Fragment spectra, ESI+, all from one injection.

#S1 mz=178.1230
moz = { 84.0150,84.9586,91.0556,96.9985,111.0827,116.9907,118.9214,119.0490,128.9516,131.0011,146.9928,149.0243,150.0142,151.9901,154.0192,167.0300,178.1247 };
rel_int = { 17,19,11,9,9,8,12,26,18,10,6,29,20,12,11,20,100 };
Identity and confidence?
Tentative composition C11H16NO+. The call may need more than this one scan. Some main peaks are unassigned, so the spectrum may be mixed. RT 3.0 min.

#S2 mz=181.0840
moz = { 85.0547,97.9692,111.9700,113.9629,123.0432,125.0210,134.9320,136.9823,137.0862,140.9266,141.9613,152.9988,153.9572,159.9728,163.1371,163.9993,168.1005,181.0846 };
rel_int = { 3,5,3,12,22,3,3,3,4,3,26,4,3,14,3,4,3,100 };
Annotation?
Reads as inorganic or metal-containing ion. This scan alone may not settle the call. Confidence 0.78. RT 3.0 min.

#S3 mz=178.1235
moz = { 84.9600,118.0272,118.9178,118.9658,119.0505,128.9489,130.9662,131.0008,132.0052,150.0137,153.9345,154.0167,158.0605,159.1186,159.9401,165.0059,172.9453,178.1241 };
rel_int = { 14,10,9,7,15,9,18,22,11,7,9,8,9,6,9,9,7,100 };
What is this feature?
Precursor loses C3H9N to 119.0505. RT 3.0 min.

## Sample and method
Acquired on: maXis 4G
Run type: blank
Title: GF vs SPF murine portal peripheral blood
